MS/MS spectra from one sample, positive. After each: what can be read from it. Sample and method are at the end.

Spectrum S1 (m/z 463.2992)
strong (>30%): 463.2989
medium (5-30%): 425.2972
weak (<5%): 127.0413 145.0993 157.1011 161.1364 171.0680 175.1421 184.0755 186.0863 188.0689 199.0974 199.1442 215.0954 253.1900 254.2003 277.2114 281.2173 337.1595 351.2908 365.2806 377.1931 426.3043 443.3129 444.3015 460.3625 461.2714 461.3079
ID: Ion formula probably C25H44NaO6+. Another ion of the same compound would help confirm this. tR 391 s.

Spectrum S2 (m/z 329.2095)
strong (>30%): 187.1129 [C13H15O+]
medium (5-30%): 171.0827 188.1161 199.1124 [C14H15O+] 213.1275 [C15H17O+] 227.1433 [C16H19O+] 269.1895 [C19H25O+ loss of C2H4O2]
weak (<5%): 145.0668 157.0679 172.0882 209.1338 214.1291 226.1347 228.1440 270.1970
ID: Tentatively methyl 7-oxodehydroabietate, COC(=O)C1(C)CCCC2(C)c3ccc(C(C)C)cc3C(=O)CC12 (C21H28O3, [M+H]+). Estimated probability 0.54. tR 394 s.
Chance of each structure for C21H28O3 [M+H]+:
0.54 methyl 7-oxodehydroabietate, COC(=O)C1(C)CCCC2(C)c3ccc(C(C)C)cc3C(=O)CC12
0.04 Cc1c(C(C)C)ccc2c1C(=O)CC1C(C)(C(=O)O)CCCC21C
0.42 not listed

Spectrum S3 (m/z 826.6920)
strong (>30%): 351.3030 [C26H39+] 352.3056 369.3141 [C26H41O+] 427.3155
medium (5-30%): 184.0752 [C12H10NO+] 370.3171 425.2116 445.3267 [C28H45O4+]
weak (<5%): 255.2105 353.3083 371.3201 387.3248 [C26H43O2+] 422.3602 423.2947 425.3019 428.3203
ID: Ion formula probably C52H92NO6+. Another ion of the same compound would help confirm this. Estimated probability 0.71. tR 406 s.

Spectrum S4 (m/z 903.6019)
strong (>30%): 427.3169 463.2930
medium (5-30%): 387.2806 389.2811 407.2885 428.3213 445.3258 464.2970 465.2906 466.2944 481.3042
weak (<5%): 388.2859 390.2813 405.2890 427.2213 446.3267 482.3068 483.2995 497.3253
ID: Ion formula probably C52H84N2NaO9+. Another ion of the same compound would help confirm this. Estimated probability 0.65. tR 411 s.

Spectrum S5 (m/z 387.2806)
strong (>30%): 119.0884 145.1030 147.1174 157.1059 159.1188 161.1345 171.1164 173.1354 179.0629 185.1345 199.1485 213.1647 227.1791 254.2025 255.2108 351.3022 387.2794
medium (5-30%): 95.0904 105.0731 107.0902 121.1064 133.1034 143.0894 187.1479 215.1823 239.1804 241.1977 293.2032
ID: Mass differences fit HCl to 351.3022. Low-mass fragments fit 147.1174 C11H15+. tR 412 s.

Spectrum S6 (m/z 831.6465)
strong (>30%): 427.3165 428.3206
medium (5-30%): 184.0749 425.2136 425.3001 [C26H42NaO3+] 429.3229 445.3273 446.3271
weak (<5%): 426.2169 426.3052 429.2567
ID: Ion formula probably C52H88NaO6+. Estimated probability 0.72. tR 413 s.

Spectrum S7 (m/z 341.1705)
strong (>30%): 245.0777 [C12H14NaO4+ loss of C7H12]
medium (5-30%): 171.0059 246.0811 341.1706 [C19H26NaO4+ precursor]
weak (<5%): 184.0784 286.1115
ID: Tentatively CCCCOC(=O)c1ccccc1C(=O)OC1(C)CCCCC1 or a related isomer (C19H26O4, [M+Na]+). Estimated probability 0.50. tR 416 s.
Chance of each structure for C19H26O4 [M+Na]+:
0.42 CCCCOC(=O)c1ccccc1C(=O)OC1(C)CCCCC1
0.11 CC(C)COC(=O)c1ccccc1C(=O)OC1(C)CCCCC1
0.07 CCCCOC(=O)c1ccccc1C(=O)OC(C)C1CCCC1
0.40 not listed

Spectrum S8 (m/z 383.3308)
strong (>30%): 145.1017 [C11H13+] 159.1173 [C12H15+] 199.1509 213.1641 [C16H21+] 227.1809 [C17H23+] 239.1788 [C18H23+] 253.1976 365.3215 [C27H41+ loss of H2O]
medium (5-30%): 105.0744 121.1030 133.1018 [C10H13+] 147.1214 185.1321 [C14H17+] 187.1457 197.1311 [C15H17+] 201.1665 215.1779 [C16H23+] 241.1934 [C18H25+] 245.0845 254.1992 255.1866 255.2116 [C19H27+] 257.2229 283.2426 [C21H31+] 295.2407 [C22H31+ loss of C5H12O] 341.1697 366.3240 383.3284 [C27H43O+ precursor]
ID: C27H43O+; most likely C27H46O3 as [M+H-2H2O]+. No structure assigned. Estimated probability 0.88. tR 421 s.

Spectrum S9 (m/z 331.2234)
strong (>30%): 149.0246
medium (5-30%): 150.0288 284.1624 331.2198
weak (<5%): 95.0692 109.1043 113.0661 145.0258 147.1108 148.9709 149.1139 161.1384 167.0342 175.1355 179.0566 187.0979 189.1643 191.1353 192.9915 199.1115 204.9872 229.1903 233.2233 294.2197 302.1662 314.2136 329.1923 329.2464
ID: Ion formula probably C19H32NaO3+. Another ion of the same compound would help confirm this. tR 424 s.

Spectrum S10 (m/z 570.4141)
strong (>30%): 145.1057 166.0893 192.1005 [C11H14NO2+] 253.1907 [C12H30O3P+] 351.2990 [C19H44O3P+] 516.3837 [C28H55NO5P+ loss of 3 H2O]
medium (5-30%): 109.1066 135.1167 [C10H15+] 138.0540 [C7H8NO2+] 167.0881 171.1165 [C13H15+] 175.1514 199.1471 [C15H19+] 201.1606 213.1636 [C16H21+] 215.1768 218.1216 227.1788 [C17H23+] 241.1973 243.2076 254.2027 255.2073 269.2238 [C20H29+] 281.2188 352.3005 517.3783 534.4014 535.3929
ID: Ion formula probably C28H61NO8P+. Another ion of the same compound would help confirm this. Estimated probability 0.53. tR 425 s.

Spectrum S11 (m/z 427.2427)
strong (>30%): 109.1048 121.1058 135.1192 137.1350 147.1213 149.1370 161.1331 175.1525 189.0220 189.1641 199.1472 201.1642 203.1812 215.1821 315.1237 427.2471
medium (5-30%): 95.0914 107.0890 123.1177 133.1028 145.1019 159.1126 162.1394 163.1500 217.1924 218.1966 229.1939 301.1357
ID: Ion formula probably C24H36NaO5+. A better scan would help confirm this. Much of the strong signal is not assigned to this ion. tR 428 s.

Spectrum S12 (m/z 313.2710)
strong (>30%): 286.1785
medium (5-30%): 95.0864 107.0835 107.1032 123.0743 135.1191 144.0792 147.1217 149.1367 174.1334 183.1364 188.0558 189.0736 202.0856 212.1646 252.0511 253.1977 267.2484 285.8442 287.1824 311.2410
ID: Ion formula probably C19H37O3+. A better scan would help confirm this. Much of the strong signal is not assigned to this ion. tR 429 s.

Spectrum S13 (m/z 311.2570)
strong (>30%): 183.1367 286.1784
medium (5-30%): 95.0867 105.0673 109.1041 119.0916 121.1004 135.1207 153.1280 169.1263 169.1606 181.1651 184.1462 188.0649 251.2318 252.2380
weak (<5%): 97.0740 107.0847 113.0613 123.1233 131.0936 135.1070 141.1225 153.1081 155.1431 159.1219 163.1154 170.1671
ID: Ion formula probably C19H35O3+. Much of the strong signal is not assigned to this ion. tR 433 s.

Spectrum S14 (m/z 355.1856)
strong (>30%): 135.1193 245.0781
medium (5-30%): 95.0627 95.0916 97.1018 [C7H13+] 107.0544 107.0905 109.1052 111.0866 115.0850 121.1041 122.1073 123.1157 124.9782 137.0697 139.1089 [C7H16NaO+] 149.1330 [C11H17+] 163.1445 184.0741 216.1011 246.0851 247.2334 264.2647 265.2525 266.2667 339.2852 353.2589 355.1829
ID: C20H28NaO4+; most likely C20H28O4 as [M+Na]+. No structure assigned. A better scan would help confirm this. Estimated probability 0.88. tR 434 s.

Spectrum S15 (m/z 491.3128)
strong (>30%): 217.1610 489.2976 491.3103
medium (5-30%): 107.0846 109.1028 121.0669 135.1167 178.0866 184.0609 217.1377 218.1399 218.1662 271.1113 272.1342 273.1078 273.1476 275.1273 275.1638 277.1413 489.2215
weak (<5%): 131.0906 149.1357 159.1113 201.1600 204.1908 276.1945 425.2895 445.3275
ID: Ion formula probably C30H44NaO4+. Another ion of the same compound would help confirm this. tR 444 s.

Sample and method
Source given for the study: animalia
MS platform: maXis
Preparation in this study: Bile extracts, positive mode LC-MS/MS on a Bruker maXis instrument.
Material: bile
Method: positive mode LC-MS/MS, maXis
Title: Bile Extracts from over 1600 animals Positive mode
